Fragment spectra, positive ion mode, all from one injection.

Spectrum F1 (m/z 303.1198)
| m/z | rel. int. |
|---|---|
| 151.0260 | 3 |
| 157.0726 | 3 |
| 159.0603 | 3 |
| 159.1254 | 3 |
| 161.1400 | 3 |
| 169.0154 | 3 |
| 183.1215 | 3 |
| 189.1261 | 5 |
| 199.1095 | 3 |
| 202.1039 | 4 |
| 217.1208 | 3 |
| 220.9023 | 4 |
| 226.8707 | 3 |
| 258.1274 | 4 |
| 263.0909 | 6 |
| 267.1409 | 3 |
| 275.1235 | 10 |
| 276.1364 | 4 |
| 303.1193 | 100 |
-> Best ion formula, uncertain: C15H20NaO5+. RT = 4.2 min

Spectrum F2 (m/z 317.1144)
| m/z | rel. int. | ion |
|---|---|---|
| 115.0558 | 17 |  |
| 129.0711 | 59 |  |
| 131.0869 | 87 |  |
| 143.0863 | 54 | C11H11+ |
| 145.1015 | 32 | C11H13+ |
| 156.0948 | 23 |  |
| 157.0642 | 30 | C11H9O+ |
| 157.1010 | 28 | C12H13+ |
| 159.0810 | 27 | C11H11O+ |
| 161.0625 | 16 |  |
| 165.0469 | 22 | C10H10Cl+ |
| 171.1174 | 100 | C13H15+ |
| 173.1323 | 22 | C13H17+ |
| 175.0746 | 44 |  |
| 193.0416 | 27 |  |
| 195.0573 | 22 | C11H12ClO+ |
| 199.1122 | 54 | C14H15O+ |
| 203.0711 | 18 | C12H11O3+ |
| 207.0950 | 51 | C13H16Cl+ |
| 211.0522 | 27 | C11H12ClO2+ |
| 217.1217 | 46 | C14H17O2+ (loss of CH5ClO3) |
| 235.0875 | 27 | C14H16ClO+ (loss of CH6O4) |
-> Tentatively Heptelidic acid chlorohydrin, CC(C)C1CCC(O)(CCl)C2C(=O)OCC(C(=O)O)=CC12 (C15H21ClO5, [M+H]+). Likely class: Prenol lipids. RT = 4.3 min.
Structure candidates for C15H21ClO5 [M+H]+, most likely first: Heptelidic acid chlorohydrin, CC(C)C1CCC(O)(CCl)C2C(=O)OCC(C(=O)O)=CC12: 0.60 | Rhinomilisin I, CC(C(=O)O)C1CCC(O)(CCl)C2CCC(C(=O)O)=CC12: 0.06 | something else: 0.34

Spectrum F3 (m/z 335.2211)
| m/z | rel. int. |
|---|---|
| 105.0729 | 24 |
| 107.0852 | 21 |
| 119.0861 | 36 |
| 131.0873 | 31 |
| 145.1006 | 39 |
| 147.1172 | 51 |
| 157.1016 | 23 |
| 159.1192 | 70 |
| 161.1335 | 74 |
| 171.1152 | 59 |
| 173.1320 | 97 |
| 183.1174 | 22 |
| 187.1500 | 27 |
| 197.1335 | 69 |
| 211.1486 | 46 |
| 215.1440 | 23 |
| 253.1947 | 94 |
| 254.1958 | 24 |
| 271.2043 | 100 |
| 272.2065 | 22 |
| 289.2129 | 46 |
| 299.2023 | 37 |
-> Likely formula C20H30O4 ([M+H]+, ion C20H31O4+). RT = 4.5 min

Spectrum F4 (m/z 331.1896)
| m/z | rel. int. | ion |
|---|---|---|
| 131.0510 | 6 |  |
| 143.0871 | 7 |  |
| 145.0660 | 17 | C10H9O+ |
| 159.0800 | 48 | C11H11O+ |
| 160.0836 | 8 |  |
| 171.0813 | 15 | C12H11O+ |
| 171.1184 | 8 |  |
| 173.0973 | 9 | C12H13O+ |
| 183.1183 | 6 |  |
| 185.0966 | 9 | C13H13O+ |
| 203.1064 | 100 | C13H15O2+ |
| 204.1100 | 15 |  |
| 211.1086 | 11 |  |
| 215.1081 | 19 | C14H15O2+ |
| 227.1449 | 7 |  |
| 239.1426 | 15 | C17H19O+ (loss of C3H8O3) |
| 252.1482 | 7 |  |
| 267.1752 | 18 | C19H23O+ (loss of CH2O2 + H2O) |
| 285.1464 | 9 |  |
| 313.1802 | 30 | C20H25O3+ (loss of H2O) |
| 314.1818 | 9 |  |
| 331.1898 | 25 | precursor |
-> [M+H]+ of C20H26O4; probably 15-Hydroxy-7-oxodehydroabietic acid, CC(C)(O)c1ccc2c(c1)C(=O)CC1C(C)(C(=O)O)CCCC21C or a near isomer. Likely class: Prenol lipids. RT = 4.5 min.
Structure candidates for C20H26O4 [M+H]+, most likely first: 15-Hydroxy-7-oxodehydroabietic acid, CC(C)(O)c1ccc2c(c1)C(=O)CC1C(C)(C(=O)O)CCCC21C: 0.46 | CC(CO)c1ccc2c(c1)C(=O)CC1C(C)(C(=O)O)CCCC21C (in silico): 0.03 | something else: 0.51

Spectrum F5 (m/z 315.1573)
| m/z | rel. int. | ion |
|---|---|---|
| 95.0845 | 3 |  |
| 102.0984 | 2 |  |
| 145.0611 | 4 |  |
| 157.0645 | 7 | C11H9O+ |
| 159.0821 | 5 |  |
| 171.0808 | 8 | C12H11O+ |
| 172.0828 | 5 |  |
| 173.0596 | 5 | C11H9O2+ |
| 185.0999 | 2 |  |
| 187.0749 | 100 | C12H11O2+ |
| 188.0770 | 9 |  |
| 197.0967 | 3 |  |
| 199.0803 | 17 |  |
| 201.0830 | 2 |  |
| 209.1013 | 2 |  |
| 209.1328 | 3 |  |
| 213.0920 | 22 | C14H13O2+ |
| 214.0953 | 4 |  |
| 225.0995 | 2 |  |
| 227.1087 | 2 |  |
| 227.1424 | 4 | C16H19O+ (loss of C3H4O3) |
| 228.1478 | 3 |  |
-> Tentatively CC(=O)c1ccc2c(c1)C(=O)CC1C(C)(C(=O)O)CCCC21C (C19H22O4, [M+H]+). Likely class: Prenol lipids. RT = 4.6 min.
Structure candidates for C19H22O4 [M+H]+, most likely first: CC(=O)c1ccc2c(c1)C(=O)CC1C(C)(C(=O)O)CCCC21C: 0.58 | something else: 0.42

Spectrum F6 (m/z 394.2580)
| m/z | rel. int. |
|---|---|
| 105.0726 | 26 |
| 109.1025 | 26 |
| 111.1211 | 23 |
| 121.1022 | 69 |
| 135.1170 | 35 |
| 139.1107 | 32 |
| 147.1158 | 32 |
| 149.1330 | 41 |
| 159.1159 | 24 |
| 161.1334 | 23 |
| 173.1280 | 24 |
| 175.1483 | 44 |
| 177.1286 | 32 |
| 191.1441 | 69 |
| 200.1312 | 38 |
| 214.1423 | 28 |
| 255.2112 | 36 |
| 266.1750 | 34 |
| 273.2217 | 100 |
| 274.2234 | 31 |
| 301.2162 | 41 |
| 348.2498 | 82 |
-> Likely formula C22H35NO5 ([M+H]+, ion C22H36NO5+). RT = 4.9 min

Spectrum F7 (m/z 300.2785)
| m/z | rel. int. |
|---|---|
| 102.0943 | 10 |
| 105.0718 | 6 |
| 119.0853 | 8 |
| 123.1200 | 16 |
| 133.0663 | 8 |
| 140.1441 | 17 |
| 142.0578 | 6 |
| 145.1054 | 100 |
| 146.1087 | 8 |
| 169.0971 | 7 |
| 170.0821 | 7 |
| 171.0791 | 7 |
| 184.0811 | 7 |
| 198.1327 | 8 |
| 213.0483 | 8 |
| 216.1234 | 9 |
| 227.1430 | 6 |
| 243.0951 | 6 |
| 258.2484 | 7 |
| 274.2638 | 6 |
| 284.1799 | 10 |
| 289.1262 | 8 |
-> No confident match or formula. RT = 5.1 min

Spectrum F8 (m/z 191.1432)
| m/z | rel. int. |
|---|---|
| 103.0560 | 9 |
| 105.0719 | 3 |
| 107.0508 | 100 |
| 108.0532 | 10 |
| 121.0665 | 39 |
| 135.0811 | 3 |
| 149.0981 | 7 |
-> Best ion formula, uncertain: C13H19O+. This spectrum alone may not be enough to confirm it. Much of the strong signal is not assigned to this ion. RT = 5.2 min

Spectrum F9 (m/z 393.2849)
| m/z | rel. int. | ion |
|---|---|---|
| 209.1283 | 6 | C11H17N2O2+ |
| 218.1254 | 2 |  |
| 275.1758 | 2 |  |
| 292.2001 | 11 |  |
| 293.1859 | 10 | C16H25N2O3+ |
| 302.1859 | 16 |  |
| 303.1840 | 3 |  |
| 358.2514 | 2 |  |
| 376.2582 | 100 | C21H34N3O3+ (loss of NH3) |
| 377.2615 | 28 |  |
| 378.2610 | 3 |  |
-> Tentatively CC(C)(C)C(=O)Nc1cc(NC(=O)C(C)(C)C)cc(NC(=O)C(C)(C)C)c1 (C21H33N3O3, [M+NH4]+). Likely class: Benzene and substituted derivatives. RT = 5.2 min.
Structure candidates for C21H33N3O3 [M+NH4]+, most likely first: CC(C)(C)C(=O)Nc1cc(NC(=O)C(C)(C)C)cc(NC(=O)C(C)(C)C)c1: 0.67 | N-[3,5-bis(2-methylbutanoylamino)phenyl]-2-methylbutanamide, CCC(C)C(=O)Nc1cc(NC(=O)C(C)CC)cc(NC(=O)C(C)CC)c1: 0.05 | something else: 0.28

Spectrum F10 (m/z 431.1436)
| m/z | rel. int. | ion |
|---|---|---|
| 106.0687 | 6 | C4H12NS+ |
| 119.0823 | 6 | C4H11N2O2+ |
| 154.9295 | 6 |  |
| 159.0106 | 7 | C6H7O3S+ |
| 209.0391 | 28 |  |
| 215.0332 | 7 |  |
| 218.1040 | 6 | C10H20NS2+ |
| 229.0234 | 7 |  |
| 241.0082 | 94 | C7H10N2NaO2S2+ |
| 243.0080 | 12 | C11H8NaO3S+ |
| 245.0987 | 7 |  |
| 246.0923 | 8 | C12H17NNaOS+ |
| 269.0974 | 7 |  |
| 277.1755 | 8 |  |
| 304.0573 | 6 |  |
| 309.1548 | 7 |  |
| 336.1530 | 6 |  |
| 337.1531 | 100 | C18H22N2NaO3+ (loss of C2H6S2) |
| 338.1505 | 29 | C17H26N2OS2+• |
| 339.1526 | 7 |  |
| 359.2336 | 7 |  |
| 431.1452 | 12 | precursor |
-> [M+Na]+ of C20H28N2O3S2; a weak lead is bis(methylthio)silvatin, CSC1C(=O)N(C)C(Cc2ccc(OCC=C(C)C)cc2)(SC)C(=O)N1C or something close to it. Likely class: Carboxylic acids and derivatives. RT = 5.6 min.
Structure candidates for C20H28N2O3S2 [M+Na]+, most likely first: bis(methylthio)silvatin, CSC1C(=O)N(C)C(Cc2ccc(OCC=C(C)C)cc2)(SC)C(=O)N1C: 0.63 | CC=C(C)COc1ccc(CC2(SC)C(=O)N(C)C(SC)C(=O)N2C)cc1: 0.06 | something else: 0.31

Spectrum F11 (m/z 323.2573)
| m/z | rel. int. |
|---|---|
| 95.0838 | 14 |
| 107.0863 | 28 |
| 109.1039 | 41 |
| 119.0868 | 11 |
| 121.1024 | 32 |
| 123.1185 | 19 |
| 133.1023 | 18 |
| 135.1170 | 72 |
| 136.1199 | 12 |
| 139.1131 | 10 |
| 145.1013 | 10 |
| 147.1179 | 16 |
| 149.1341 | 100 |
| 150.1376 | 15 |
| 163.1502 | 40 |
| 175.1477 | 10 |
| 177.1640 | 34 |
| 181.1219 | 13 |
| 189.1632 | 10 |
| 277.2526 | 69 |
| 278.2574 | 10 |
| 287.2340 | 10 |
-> Ion formula C20H35O3+; adduct and structure open. This scan alone may not settle the call. RT = 5.7 min

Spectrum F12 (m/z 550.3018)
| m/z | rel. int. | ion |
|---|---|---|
| 120.0803 | 22 | C8H10N+ |
| 127.0879 | 9 |  |
| 132.0815 | 5 | C9H10N+ |
| 160.0759 | 100 | C10H10NO+ |
| 161.0799 | 9 |  |
| 170.0551 | 6 |  |
| 171.1499 | 7 | C9H19N2O+ |
| 174.1261 | 5 |  |
| 177.1042 | 10 |  |
| 188.0703 | 50 | C11H10NO2+ |
| 205.0972 | 16 | C11H13N2O2+ |
| 206.1025 | 5 |  |
| 219.1492 | 29 | C13H19N2O+ |
| 245.0898 | 11 | C8H13N4O5+ |
| 247.1452 | 9 | C14H19N2O2+ |
| 273.1918 | 5 | C12H25N4O3+ |
| 300.1432 | 4 |  |
| 304.1618 | 8 | C11H22N5O5+ |
| 307.1434 | 5 |  |
| 316.1659 | 15 | C17H22N3O3+ |
| 335.1440 | 5 |  |
| 344.1583 | 5 |  |
-> Likely formula C30H39N5O5 ([M+H]+, ion C30H40N5O5+). RT = 5.8 min

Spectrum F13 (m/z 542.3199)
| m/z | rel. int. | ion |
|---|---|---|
| 95.0878 | 10 |  |
| 104.1075 | 35 | C5H14NO+ |
| 110.0333 | 4 |  |
| 146.9810 | 35 |  |
| 147.1208 | 4 |  |
| 164.9910 | 5 |  |
| 176.1087 | 4 |  |
| 210.1042 | 4 |  |
| 256.1302 | 18 |  |
| 257.1320 | 21 |  |
| 319.1866 | 6 |  |
| 327.1901 | 5 |  |
| 337.2038 | 6 |  |
| 337.2696 | 14 |  |
| 355.1917 | 5 |  |
| 359.2465 | 4 |  |
| 439.2213 | 6 | C21H37NaO6P+ |
| 483.2495 | 100 | C23H41NaO7P+ (loss of C3H9N) |
| 484.2500 | 28 |  |
| 485.2467 | 6 |  |
| 499.1086 | 4 |  |
| 542.3201 | 9 | precursor |
-> Best ion formula, uncertain: C26H50NNaO7P+. Likely class: Glycerophospholipids. RT = 5.8 min

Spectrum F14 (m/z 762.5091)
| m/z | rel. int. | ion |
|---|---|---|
| 134.9995 | 2 |  |
| 189.0909 | 2 | C12H13O2+ |
| 192.8850 | 1 |  |
| 247.1328 | 2 | C15H19O3+ |
| 249.1243 | 1 |  |
| 296.1172 | 2 |  |
| 302.2986 | 2 | C22H38+• |
| 331.0634 | 2 |  |
| 352.2837 | 2 |  |
| 355.1952 | 2 |  |
| 395.2597 | 2 |  |
| 461.0885 | 2 |  |
| 504.3272 | 2 |  |
| 519.3048 | 1 |  |
| 530.1076 | 2 |  |
| 542.3753 | 2 |  |
| 552.7194 | 2 |  |
| 578.5002 | 1 |  |
| 617.4177 | 2 |  |
| 647.1595 | 2 |  |
| 746.4096 | 2 |  |
| 762.5120 | 100 | precursor |
-> Likely formula C37H69N7O8 ([M+Na]+, ion C37H69N7NaO8+). Another ion of the same compound would help confirm this. RT = 5.9 min

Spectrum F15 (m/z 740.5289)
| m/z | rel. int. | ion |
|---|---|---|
| 201.1607 | 11 | C10H21N2O2+ |
| 238.1518 | 9 | C7H20N5O4+ |
| 255.1724 | 68 | C16H21N3+• |
| 256.1671 | 25 |  |
| 257.1690 | 10 |  |
| 270.2086 | 8 |  |
| 271.1337 | 7 | C17H19O3+ |
| 277.2247 | 9 | C12H29N4O3+ |
| 326.2384 | 8 |  |
| 340.2542 | 33 | C13H34N5O5+ |
| 341.2569 | 6 |  |
| 368.2558 | 100 |  |
| 369.2584 | 13 |  |
| 432.1984 | 6 |  |
| 453.2520 | 9 |  |
| 453.3084 | 64 | C23H41N4O5+ |
| 454.3090 | 22 |  |
| 455.3109 | 6 |  |
| 510.3218 | 27 | C28H46O8+• |
| 511.3306 | 14 |  |
| 737.9717 | 6 |  |
| 738.9482 | 8 |  |
-> Likely formula C37H69N7O8 ([M+H]+, ion C37H70N7O8+). Likely class: Polypeptides. RT = 5.9 min

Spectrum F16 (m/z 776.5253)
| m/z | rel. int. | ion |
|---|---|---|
| 257.1186 | 1 | C16H17O3+ |
| 319.2233 | 1 |  |
| 389.2562 | 1 |  |
| 518.3287 | 1 |  |
| 522.3606 | 1 |  |
| 631.4119 | 1 |  |
| 774.5214 | 1 |  |
| 776.5245 | 100 |  |
-> Best ion formula, uncertain: C38H71N7NaO8+. Likely class: Polypeptides. Another ion of the same compound would help confirm this. RT = 6.0 min

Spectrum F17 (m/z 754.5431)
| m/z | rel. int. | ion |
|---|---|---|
| 118.1223 | 3 |  |
| 184.0740 | 4 |  |
| 184.1373 | 4 |  |
| 213.1606 | 6 | C11H21N2O2+ |
| 231.2064 | 5 | C12H27N2O2+ |
| 255.1684 | 35 | C11H21N5O2+• |
| 256.1786 | 9 |  |
| 270.1854 | 3 |  |
| 270.2146 | 3 |  |
| 340.2592 | 53 | C18H34N3O3+ |
| 341.2158 | 3 |  |
| 341.2616 | 12 |  |
| 368.2518 | 100 | C14H34N5O6+ |
| 369.2555 | 17 |  |
| 370.2574 | 3 |  |
| 439.3270 | 4 |  |
| 467.3236 | 58 | C24H43N4O5+ |
| 468.3277 | 16 |  |
| 469.3197 | 5 |  |
| 524.3452 | 30 | C26H46N5O6+ |
| 525.3511 | 9 |  |
| 736.5218 | 3 |  |
-> [M+H]+ of C38H71N7O8; a weak lead is Hypocrin NPDG C, CCCCCCCC(=O)NC(C)(C)C(=O)NCC(=O)NC(CC(C)C)C(=O)NC(C)(C)C(=O)NCC(=O)NC(C(=O)NC(CO)CC(C)C)C(C)CC or something close to it. RT = 6.0 min

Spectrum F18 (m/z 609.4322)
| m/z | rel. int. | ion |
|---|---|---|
| 169.1322 | 3 |  |
| 183.1492 | 54 | C10H19N2O+ |
| 184.1520 | 6 |  |
| 197.1273 | 9 |  |
| 201.1589 | 26 |  |
| 202.1623 | 3 |  |
| 211.1441 | 100 | C11H19N2O2+ |
| 212.1485 | 16 |  |
| 310.2110 | 5 |  |
| 323.2438 | 3 |  |
| 324.2272 | 91 |  |
| 325.2296 | 19 |  |
| 381.2848 | 4 |  |
| 409.2787 | 27 | C16H37N6O6+ |
| 410.2863 | 7 |  |
-> Likely formula C31H56N6O6 ([M+H]+, ion C31H57N6O6+). RT = 6.1 min.
Structure candidates for C31H56N6O6 [M+H]+, most likely first: CCC(C)C(NC(=O)C1CCCN1)C(=O)NC(CC(C)C)C(=O)NC(C)(C)C(=O)N1CCCC1C(=O)NC(CO)C(C)C: 0.13 | something else: 0.87

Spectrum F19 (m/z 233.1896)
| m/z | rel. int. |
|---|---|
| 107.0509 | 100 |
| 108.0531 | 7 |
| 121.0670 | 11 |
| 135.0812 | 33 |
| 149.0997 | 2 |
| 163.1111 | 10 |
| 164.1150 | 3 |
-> Best ion formula, uncertain: C16H25O+. This scan alone may not settle the call. Much of the strong signal is not assigned to this ion. RT = 6.3 min

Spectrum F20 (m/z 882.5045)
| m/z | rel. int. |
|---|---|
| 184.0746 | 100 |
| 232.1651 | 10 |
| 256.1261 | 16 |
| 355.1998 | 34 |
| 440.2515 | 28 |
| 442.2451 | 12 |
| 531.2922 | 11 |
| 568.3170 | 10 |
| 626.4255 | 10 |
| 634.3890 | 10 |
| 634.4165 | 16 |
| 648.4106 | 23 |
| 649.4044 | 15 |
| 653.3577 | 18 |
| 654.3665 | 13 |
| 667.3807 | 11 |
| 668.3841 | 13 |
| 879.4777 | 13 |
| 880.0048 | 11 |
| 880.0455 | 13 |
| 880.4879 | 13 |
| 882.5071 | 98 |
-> No annotation. RT = 6.3 min

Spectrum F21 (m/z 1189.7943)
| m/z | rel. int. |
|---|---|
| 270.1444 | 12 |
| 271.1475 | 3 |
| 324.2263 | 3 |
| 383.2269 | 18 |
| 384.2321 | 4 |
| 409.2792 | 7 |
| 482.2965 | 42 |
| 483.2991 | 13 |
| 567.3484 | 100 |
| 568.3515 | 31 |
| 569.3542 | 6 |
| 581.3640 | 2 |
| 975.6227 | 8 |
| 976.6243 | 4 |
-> Best ion formula, uncertain: C59H105N12O13+. Much of the strong signal is not assigned to this ion. RT = 6.4 min

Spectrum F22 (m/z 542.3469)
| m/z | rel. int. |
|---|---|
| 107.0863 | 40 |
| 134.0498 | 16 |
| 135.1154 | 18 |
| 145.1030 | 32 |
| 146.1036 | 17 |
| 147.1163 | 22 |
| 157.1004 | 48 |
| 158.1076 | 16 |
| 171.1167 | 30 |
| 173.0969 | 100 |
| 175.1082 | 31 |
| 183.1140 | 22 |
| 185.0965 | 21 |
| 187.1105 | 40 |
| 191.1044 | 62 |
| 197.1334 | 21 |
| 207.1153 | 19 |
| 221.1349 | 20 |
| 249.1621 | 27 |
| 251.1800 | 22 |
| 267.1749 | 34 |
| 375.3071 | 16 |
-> Best ion formula, uncertain: C32H48NO6+. This scan alone may not settle the call. RT = 6.6 min

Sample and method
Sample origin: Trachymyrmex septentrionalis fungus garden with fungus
Acquired on: maXis
Study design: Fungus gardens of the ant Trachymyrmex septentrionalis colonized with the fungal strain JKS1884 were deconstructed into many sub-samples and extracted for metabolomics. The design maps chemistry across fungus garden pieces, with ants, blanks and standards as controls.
Extract: dichloromethane-methanol 2:1
Strain: JKS1884
Method: C18 reverse phase, ESI positive, maXis Q-TOF
Material: fungus garden
Title: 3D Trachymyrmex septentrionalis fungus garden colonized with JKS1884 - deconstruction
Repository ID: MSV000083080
